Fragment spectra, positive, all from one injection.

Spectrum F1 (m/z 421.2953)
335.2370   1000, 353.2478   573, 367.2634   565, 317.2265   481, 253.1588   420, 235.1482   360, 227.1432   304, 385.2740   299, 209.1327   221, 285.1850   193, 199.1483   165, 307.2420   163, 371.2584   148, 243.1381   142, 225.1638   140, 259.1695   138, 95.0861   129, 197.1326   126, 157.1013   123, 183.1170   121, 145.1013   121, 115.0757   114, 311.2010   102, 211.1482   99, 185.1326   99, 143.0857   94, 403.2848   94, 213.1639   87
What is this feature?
[M+H]+ of C25H40O5; a weak lead is COC(=O)CCC(C)C1CCC2C3C(=O)CC4CC(O)CCC4(C)C3CC(O)C12C or something close to it. Confidence 0.51. Retention time: 371 s.
Peak formulas, by exact mass: m/z 403.2848 C25H39O4+ | m/z 385.2740 C25H37O3+ | m/z 371.2584 C24H35O3+ | m/z 367.2634 C25H35O2+ | m/z 353.2478 C24H33O2+ | m/z 335.2370 C24H31O+ | m/z 317.2265 C24H29+ | m/z 307.2420 C23H31+ | m/z 259.1695 C17H23O2+ | m/z 227.1432 C16H19O+ | m/z 225.1638 C17H21+ | m/z 213.1639 C16H21+ | m/z 211.1482 C16H19+ | m/z 209.1327 C16H17+ | m/z 199.1483 C15H19+ | m/z 197.1326 C15H17+ | m/z 185.1326 C14H17+ | m/z 183.1170 C14H15+ | m/z 157.1013 C12H13+ | m/z 145.1013 C11H13+ | m/z 143.0857 C11H11+ | m/z 115.0757 C6H11O2+ | m/z 95.0861 C7H11+
Structure candidates, most likely first: 0.40 COC(=O)CCC(C)C1CCC2C3C(=O)CC4CC(O)CCC4(C)C3CC(O)C12C as [M+H]+ | 0.07 COC(=O)CCC(C)C1CC(O)C2C3C(O)CC4CC(O)CCC4(C)C3CC(O)C12C as [M+H-H2O]+ | 0.53 none of these

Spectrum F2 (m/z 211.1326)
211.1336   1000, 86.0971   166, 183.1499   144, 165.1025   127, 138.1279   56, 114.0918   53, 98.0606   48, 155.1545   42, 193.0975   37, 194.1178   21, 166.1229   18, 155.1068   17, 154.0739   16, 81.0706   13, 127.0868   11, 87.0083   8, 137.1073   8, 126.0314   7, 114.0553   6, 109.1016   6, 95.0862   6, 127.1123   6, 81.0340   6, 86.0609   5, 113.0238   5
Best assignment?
Fragments with one fitting formula: 166.1229 C10H16NO+, 165.1025 C9H13N2O+, 138.1279 C9H16N+, 86.0971 C5H12N+, 81.0706 C6H9+. Commonly read as 86.0971 (leucine or isoleucine immonium), though other structures fit. Retention time: 369 s.

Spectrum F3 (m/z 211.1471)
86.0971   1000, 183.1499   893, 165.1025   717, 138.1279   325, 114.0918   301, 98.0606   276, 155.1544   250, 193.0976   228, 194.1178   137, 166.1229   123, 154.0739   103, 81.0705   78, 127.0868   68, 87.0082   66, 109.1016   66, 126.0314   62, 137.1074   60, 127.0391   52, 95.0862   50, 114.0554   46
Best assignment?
[M+H]+ of C11H18N2O2; a weak lead is Cyclo(proline-leucine), CC(C)CC1NC(=O)C2CCCN2C1=O or something close to it. Class: Carboxylic acids and derivatives. Confidence 0.53. Retention time: 366 s.
Peak formulas, by exact mass: m/z 194.1178 C11H16NO2+ | m/z 183.1499 C10H19N2O+ | m/z 166.1229 C10H16NO+ | m/z 165.1025 C9H13N2O+ | m/z 155.1544 C9H19N2+ | m/z 154.0739 C7H10N2O2+• | m/z 138.1279 C9H16N+ | m/z 137.1074 C8H13N2+ | m/z 127.0868 C6H11N2O+ | m/z 114.0918 C6H12NO+ | m/z 114.0554 C5H8NO2+ | m/z 109.1016 C8H13+ | m/z 98.0606 C5H8NO+ | m/z 95.0862 C7H11+ | m/z 86.0971 C5H12N+ | m/z 81.0705 C6H9+
Structure candidates for C11H18N2O2 [M+H]+, most likely first: 0.22 Cyclo(proline-leucine), CC(C)CC1NC(=O)C2CCCN2C1=O | 0.03 CCCCC1NC(=O)C2CCCN2C1=O | 0.75 none of these

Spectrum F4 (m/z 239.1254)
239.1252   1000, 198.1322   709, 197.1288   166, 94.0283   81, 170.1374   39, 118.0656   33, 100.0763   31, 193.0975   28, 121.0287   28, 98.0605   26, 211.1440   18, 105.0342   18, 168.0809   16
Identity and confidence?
Composition C11H20NaO4+; not identified further. Another ion of the same compound would help confirm this. Retention time: 368 s.

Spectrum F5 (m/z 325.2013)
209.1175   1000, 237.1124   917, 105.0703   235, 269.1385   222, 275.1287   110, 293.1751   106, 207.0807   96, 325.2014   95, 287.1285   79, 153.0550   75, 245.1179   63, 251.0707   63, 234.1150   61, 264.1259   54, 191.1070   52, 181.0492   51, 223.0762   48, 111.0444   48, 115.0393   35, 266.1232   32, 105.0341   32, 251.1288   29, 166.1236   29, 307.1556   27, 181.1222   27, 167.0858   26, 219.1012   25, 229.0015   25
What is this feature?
Ion C18H29O5+, likely [M+H]+ of C18H28O5; structure open. Confidence 0.80. Retention time: 392 s.
Peak formulas, by exact mass: m/z 325.2014 C18H29O5+ (precursor) | m/z 293.1751 C17H25O4+ | m/z 269.1385 C14H21O5+ | m/z 245.1179 C15H17O3+ | m/z 237.1124 C13H17O4+ | m/z 209.1175 C12H17O3+ | m/z 191.1070 C12H15O2+ | m/z 181.0492 C9H9O4+ | m/z 153.0550 C8H9O3+ | m/z 111.0444 C6H7O2+ | m/z 105.0703 C8H9+

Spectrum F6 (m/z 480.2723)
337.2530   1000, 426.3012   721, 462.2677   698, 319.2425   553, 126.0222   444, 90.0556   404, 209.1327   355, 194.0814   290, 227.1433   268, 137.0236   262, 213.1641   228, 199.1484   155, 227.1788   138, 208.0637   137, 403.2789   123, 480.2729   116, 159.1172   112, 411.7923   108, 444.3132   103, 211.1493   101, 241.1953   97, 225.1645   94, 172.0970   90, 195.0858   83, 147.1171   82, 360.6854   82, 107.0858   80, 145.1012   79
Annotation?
Fragments with one fitting formula: 159.1172 C12H15+, 147.1171 C11H15+, 145.1012 C11H13+, 107.0858 C8H11+, 90.0556 C3H8NO2+. Retention time: 364 s.

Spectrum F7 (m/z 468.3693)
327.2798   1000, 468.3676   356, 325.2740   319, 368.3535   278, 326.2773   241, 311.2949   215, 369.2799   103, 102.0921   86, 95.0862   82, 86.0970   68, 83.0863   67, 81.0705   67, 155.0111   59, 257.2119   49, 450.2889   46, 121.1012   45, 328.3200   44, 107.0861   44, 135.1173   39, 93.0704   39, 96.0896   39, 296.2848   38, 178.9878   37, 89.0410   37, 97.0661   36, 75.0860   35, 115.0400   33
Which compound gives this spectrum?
Fragments with one fitting formula: 102.0921 C5H12NO+, 95.0862 C7H11+, 86.0970 C5H12N+, 83.0863 C6H11+, 81.0705 C6H9+. Retention time: 383 s.

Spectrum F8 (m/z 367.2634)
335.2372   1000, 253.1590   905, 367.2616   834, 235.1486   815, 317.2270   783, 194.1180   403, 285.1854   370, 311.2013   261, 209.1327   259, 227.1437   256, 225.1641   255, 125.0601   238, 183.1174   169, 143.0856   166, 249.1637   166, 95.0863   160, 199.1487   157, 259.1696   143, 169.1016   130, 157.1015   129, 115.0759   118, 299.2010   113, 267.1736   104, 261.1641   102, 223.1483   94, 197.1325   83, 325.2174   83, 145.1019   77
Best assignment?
Losses from the precursor: CH4O to 335.2372, C4H8 to 311.2013, C5H8 to 299.2010. Ranked ion formulas (unconfirmed): C25H35O2+ (score 0.88, explains 94%). If C25H35O2+: main product ions: 335.2372 C24H31O+, 325.2174 C22H29O2+, 317.2270 C24H29+, 311.2013 C21H27O2+, 299.2010 C20H27O2+, 285.1854 C19H25O2+, 267.1736 C19H23O+, 259.1696 C17H23O2+, 253.1590 C18H21O+, 249.1637 C19H21+, 235.1486 C18H19+, 227.1437 C16H19O+, 225.1641 C17H21+, 223.1483 C17H19+, 209.1327 C16H17+, 199.1487 C15H19+, 197.1325 C15H17+, 183.1174 C14H15+, 169.1016 C13H13+, 157.1015 C12H13+, 145.1019 C11H13+, 143.0856 C11H11+, 125.0601 C7H9O2+, 115.0759 C6H11O2+, 95.0863 C7H11+. Retention time: 371 s.

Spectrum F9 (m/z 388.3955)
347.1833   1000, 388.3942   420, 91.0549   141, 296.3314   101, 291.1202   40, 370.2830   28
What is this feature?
Ion formula probably C27H50N+. Much of the strong signal is not assigned to this ion. Retention time: 388 s.

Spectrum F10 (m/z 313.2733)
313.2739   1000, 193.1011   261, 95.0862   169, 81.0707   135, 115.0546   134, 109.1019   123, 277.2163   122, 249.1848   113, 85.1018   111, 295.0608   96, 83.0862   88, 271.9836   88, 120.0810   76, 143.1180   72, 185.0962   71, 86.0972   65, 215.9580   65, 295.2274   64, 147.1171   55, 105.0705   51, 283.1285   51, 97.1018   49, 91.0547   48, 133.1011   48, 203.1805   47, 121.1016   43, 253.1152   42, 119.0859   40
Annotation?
Fragments with one fitting formula: 109.1019 C8H13+, 105.0705 C8H9+, 97.1018 C7H13+, 95.0862 C7H11+, 91.0547 C7H7+, 86.0972 C5H12N+, 85.1018 C6H13+, 83.0862 C6H11+, 81.0707 C6H9+. Commonly read as 91.0547 (benzyl or tropylium), 86.0972 (leucine or isoleucine immonium), though other structures fit. Retention time: 387 s.

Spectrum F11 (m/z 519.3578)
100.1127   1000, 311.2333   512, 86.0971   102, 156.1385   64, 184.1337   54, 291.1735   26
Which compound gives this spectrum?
Fragments with one fitting formula: 156.1385 C9H18NO+, 100.1127 C6H14N+, 86.0971 C5H12N+. Ranked ion formulas (unconfirmed): C33H47N2O3+ (score 0.36, explains 94%). Retention time: 378 s.

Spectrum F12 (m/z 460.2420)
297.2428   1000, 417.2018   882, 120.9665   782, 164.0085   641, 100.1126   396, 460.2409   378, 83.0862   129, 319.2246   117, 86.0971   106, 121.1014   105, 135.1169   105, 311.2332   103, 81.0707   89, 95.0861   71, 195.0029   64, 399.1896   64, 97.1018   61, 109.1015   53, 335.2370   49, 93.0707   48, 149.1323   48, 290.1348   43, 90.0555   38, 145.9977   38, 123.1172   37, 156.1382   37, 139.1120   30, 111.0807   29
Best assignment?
Likely the lipid LPE 15:1 (C20H40NO7P, [M+Na]+). Confidence 0.90. Retention time: 366 s.
Peak formulas, by exact mass: m/z 460.2409 C20H40NNaO7P+ (precursor) | m/z 417.2018 C18H35NaO7P+ | m/z 319.2246 C18H32NaO3+ | m/z 297.2428 C18H33O3+ | m/z 195.0029 C3H9NaO6P+ | m/z 164.0085 C2H8NNaO4P+ | m/z 149.1323 C11H17+ | m/z 135.1169 C10H15+ | m/z 121.1014 C9H13+ | m/z 109.1015 C8H13+ | m/z 100.1126 C6H14N+ | m/z 97.1018 C7H13+ | m/z 95.0861 C7H11+ | m/z 93.0707 C7H9+ | m/z 86.0971 C5H12N+ | m/z 83.0862 C6H11+ | m/z 81.0707 C6H9+

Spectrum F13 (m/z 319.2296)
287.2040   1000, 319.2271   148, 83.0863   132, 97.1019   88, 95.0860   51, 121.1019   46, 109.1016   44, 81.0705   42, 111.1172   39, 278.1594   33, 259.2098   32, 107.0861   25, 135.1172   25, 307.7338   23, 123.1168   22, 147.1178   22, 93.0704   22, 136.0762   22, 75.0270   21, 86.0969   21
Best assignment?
Ion formula probably C20H31O3+. Much of the strong signal is not assigned to this ion. Retention time: 394 s.

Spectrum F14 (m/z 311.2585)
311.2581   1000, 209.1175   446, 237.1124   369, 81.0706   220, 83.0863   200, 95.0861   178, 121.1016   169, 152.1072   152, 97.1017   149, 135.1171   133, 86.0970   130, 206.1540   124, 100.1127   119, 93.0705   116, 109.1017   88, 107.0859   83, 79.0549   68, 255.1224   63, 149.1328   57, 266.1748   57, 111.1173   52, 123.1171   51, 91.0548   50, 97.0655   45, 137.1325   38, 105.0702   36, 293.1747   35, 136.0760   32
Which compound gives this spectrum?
Fragments with one fitting formula: 149.1328 C11H17+, 137.1325 C10H17+, 135.1171 C10H15+, 123.1171 C9H15+, 121.1016 C9H13+, 111.1173 C8H15+, 109.1017 C8H13+, 107.0859 C8H11+, 105.0702 C8H9+, 100.1127 C6H14N+, 97.1017 C7H13+, 97.0655 C6H9O+, 95.0861 C7H11+, 93.0705 C7H9+, 91.0548 C7H7+, 86.0970 C5H12N+, 83.0863 C6H11+, 81.0706 C6H9+, 79.0549 C6H7+. Commonly read as 86.0970 (leucine or isoleucine immonium), though other structures fit. Retention time: 375 s.

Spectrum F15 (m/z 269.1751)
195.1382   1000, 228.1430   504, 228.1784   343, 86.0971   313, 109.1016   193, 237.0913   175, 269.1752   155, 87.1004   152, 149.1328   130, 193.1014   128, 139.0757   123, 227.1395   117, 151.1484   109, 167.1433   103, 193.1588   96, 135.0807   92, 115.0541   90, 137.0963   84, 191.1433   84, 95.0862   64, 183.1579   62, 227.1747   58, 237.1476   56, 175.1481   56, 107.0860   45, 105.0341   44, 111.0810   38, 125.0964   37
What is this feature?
Fragments with one fitting formula: 167.1433 C11H19O+, 151.1484 C11H19+, 149.1328 C11H17+, 137.0963 C9H13O+, 135.0807 C9H11O+, 109.1016 C8H13+, 95.0862 C7H11+, 86.0971 C5H12N+. Commonly read as 86.0971 (leucine or isoleucine immonium), though other structures fit. Retention time: 381 s.

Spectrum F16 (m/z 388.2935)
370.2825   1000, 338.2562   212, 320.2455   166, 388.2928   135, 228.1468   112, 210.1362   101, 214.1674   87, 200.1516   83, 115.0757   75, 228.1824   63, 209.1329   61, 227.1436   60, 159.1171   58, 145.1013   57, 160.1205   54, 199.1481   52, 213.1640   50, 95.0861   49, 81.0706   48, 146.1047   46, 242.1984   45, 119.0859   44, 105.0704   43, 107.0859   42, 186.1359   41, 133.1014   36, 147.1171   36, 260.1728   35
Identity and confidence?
Composition C25H39O3+; not identified further. The selected precursor is its M+1 isotope peak. Retention time: 382 s.

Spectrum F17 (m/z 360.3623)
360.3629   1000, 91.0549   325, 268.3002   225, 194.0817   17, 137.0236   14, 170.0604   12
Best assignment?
[M]+ of C25H46N; a weak lead is Cetalkonium, CCCCCCCCCCCCCCCC[N+](C)(C)Cc1ccccc1 or something close to it. Confidence 0.62. Retention time: 380 s.
Peak formulas, by exact mass: m/z 360.3629 C25H46N+ (precursor) | m/z 268.3002 C18H38N+ | m/z 91.0549 C7H7+
Structure candidates for C25H46N [M]+, most likely first: 0.62 Cetalkonium, CCCCCCCCCCCCCCCC[N+](C)(C)Cc1ccccc1 | 0.04 benzyl(trihexyl)azanium, CCCCCC[N+](CCCCCC)(CCCCCC)Cc1ccccc1 | 0.04 benzyl-ethyl-methyl-pentadecylazanium, CCCCCCCCCCCCCCC[N+](C)(CC)Cc1ccccc1 | 0.30 none of these

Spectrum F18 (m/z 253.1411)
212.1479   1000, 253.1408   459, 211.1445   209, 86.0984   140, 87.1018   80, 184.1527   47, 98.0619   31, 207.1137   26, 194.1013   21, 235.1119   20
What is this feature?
Ion formula probably C12H22NaO4+. This spectrum alone may not be enough to confirm it. Much of the strong signal is not assigned to this ion. Retention time: 381 s.

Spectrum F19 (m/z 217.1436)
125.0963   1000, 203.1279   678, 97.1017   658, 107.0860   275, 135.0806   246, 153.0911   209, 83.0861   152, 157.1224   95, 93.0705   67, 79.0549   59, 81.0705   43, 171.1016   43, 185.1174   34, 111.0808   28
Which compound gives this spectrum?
Likely Dimethyl azelate, COC(=O)CCCCCCCC(=O)OC (C11H20O4, [M+H]+). Confidence 0.71. Retention time: 368 s.
Peak formulas, by exact mass: m/z 203.1279 C10H19O4+ | m/z 171.1016 C9H15O3+ | m/z 157.1224 C9H17O2+ (piece *CCCCCCCC(=O)OC) | m/z 153.0911 C9H13O2+ | m/z 135.0806 C9H11O+ | m/z 125.0963 C8H13O+ | m/z 107.0860 C8H11+ | m/z 97.1017 C7H13+ | m/z 93.0705 C7H9+ | m/z 83.0861 C6H11+ | m/z 81.0705 C6H9+ | m/z 79.0549 C6H7+
Structure candidates for C11H20O4 [M+H]+, most likely first: 0.71 Dimethyl azelate, COC(=O)CCCCCCCC(=O)OC | 0.04 10-Methoxy-10-oxodecanoic acid, COC(=O)CCCCCCCCC(=O)O | 0.25 none of these

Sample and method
Organism or sample type: Alteromonas
Mass spectrometer: Q Exactive
Extract: PPL SPE, acidified to pH 2
Medium: iron-supplemented medium
Genotype: wild type
Data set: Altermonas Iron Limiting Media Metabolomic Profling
